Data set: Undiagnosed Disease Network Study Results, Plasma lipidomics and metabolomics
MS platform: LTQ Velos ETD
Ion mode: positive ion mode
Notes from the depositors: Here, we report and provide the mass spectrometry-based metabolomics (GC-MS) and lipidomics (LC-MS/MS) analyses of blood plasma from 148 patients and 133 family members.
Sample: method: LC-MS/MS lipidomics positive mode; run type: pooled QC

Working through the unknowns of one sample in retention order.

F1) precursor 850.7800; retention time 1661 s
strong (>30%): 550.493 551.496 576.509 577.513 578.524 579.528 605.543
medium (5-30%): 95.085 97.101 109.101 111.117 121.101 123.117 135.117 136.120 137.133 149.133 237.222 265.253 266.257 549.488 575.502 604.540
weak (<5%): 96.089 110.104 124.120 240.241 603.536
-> Best ion formula, uncertain: C53H102NO6+. The selected precursor is its M+2 isotope peak.

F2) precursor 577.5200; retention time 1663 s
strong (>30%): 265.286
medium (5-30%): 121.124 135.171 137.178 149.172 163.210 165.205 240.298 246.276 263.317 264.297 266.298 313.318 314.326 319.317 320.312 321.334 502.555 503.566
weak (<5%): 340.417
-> Best ion formula, uncertain: C37H69O4+. A better scan would help confirm this.

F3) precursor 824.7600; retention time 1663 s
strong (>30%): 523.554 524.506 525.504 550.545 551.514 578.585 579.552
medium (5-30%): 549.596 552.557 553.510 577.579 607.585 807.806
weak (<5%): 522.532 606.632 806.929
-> Best ion formula, uncertain: C51H100NO6+. The selected precursor is its M+2 isotope peak.

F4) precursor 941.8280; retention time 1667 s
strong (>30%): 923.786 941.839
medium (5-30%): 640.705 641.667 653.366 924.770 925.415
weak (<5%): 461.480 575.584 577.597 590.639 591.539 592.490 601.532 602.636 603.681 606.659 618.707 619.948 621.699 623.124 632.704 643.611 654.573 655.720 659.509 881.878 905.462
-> The ion is C59H109N2O6+. Another ion of the same compound would help confirm this.

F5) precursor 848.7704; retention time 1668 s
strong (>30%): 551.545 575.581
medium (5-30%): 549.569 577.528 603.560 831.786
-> The ion is C53H102NO6+. A better scan would help confirm this.

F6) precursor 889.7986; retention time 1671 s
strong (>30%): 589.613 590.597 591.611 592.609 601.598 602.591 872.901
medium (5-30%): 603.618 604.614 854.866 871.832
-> Best ion formula, uncertain: C55H105N2O6+. Another ion of the same compound would help confirm this.

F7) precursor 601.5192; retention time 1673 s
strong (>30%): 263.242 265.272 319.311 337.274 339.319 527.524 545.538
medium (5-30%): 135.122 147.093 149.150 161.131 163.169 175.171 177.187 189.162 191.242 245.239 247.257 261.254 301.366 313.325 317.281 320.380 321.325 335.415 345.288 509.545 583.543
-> Best ion formula, uncertain: C39H69O4+.

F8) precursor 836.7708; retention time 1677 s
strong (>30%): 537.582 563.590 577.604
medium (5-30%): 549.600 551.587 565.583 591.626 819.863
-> The ion is C52H102NO6+. A better scan would help confirm this.

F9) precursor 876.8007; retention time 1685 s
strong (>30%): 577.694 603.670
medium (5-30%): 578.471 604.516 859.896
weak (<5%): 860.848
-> Best ion formula, uncertain: C55H106NO6+. A better scan would help confirm this.

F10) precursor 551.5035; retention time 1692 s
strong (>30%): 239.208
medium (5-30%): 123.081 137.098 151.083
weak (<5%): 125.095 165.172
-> Best ion formula, uncertain: C35H67O4+. A better scan would help confirm this.

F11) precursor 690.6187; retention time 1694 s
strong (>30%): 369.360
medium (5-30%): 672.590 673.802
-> Best ion formula, uncertain: C47H80NO2+. Class: Steroids and steroid derivatives. Estimated probability 0.81.

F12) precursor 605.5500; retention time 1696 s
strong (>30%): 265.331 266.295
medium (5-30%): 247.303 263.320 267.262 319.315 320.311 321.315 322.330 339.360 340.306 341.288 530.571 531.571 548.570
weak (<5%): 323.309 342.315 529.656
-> The ion is C39H73O4+. A better scan would help confirm this.

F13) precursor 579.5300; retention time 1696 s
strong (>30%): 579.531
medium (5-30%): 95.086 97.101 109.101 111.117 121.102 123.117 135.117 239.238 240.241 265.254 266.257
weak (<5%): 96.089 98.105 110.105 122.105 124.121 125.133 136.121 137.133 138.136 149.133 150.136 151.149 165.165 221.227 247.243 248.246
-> Fragments with one fitting formula: 165.165 C12H21+, 151.149 C11H19+, 149.133 C11H17+, 137.133 C10H17+, 135.117 C10H15+, 125.133 C9H17+, 123.117 C9H15+, 121.102 C9H13+, 111.117 C8H15+, 109.101 C8H13+, 97.101 C7H13+, 95.086 C7H11+. Formula: undetermined. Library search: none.

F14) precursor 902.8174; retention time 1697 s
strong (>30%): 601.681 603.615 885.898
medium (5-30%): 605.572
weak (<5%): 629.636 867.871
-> Best ion formula, uncertain: C57H108NO6+. A better scan would help confirm this.

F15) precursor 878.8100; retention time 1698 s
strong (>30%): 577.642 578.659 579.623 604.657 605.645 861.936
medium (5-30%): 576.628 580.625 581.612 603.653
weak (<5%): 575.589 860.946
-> Best ion formula, uncertain: C55H106NO6+. The selected precursor is its M+2 isotope peak.

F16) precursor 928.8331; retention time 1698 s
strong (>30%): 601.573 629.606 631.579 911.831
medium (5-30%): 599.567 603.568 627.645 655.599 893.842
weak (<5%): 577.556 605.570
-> The ion is C59H110NO6+. A better scan would help confirm this.

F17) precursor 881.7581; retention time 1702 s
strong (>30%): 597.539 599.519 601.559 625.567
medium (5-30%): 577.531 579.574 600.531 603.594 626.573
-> The ion is C55H102NaO6+. A better scan would help confirm this.

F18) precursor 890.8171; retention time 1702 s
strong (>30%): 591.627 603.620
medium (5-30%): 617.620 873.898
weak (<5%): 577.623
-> The ion is C56H108NO6+. A better scan would help confirm this.

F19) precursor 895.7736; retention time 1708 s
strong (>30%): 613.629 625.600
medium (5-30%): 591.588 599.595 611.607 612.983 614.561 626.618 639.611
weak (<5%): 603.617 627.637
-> C56H104NaO6+; most likely C56H104O6 as [M+Na]+. No structure assigned. Class: Glycerolipids. A better scan would help confirm this. Estimated probability 0.92.
Annotated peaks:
- 639.611 C44H79O2+
- 591.588 C43H75+
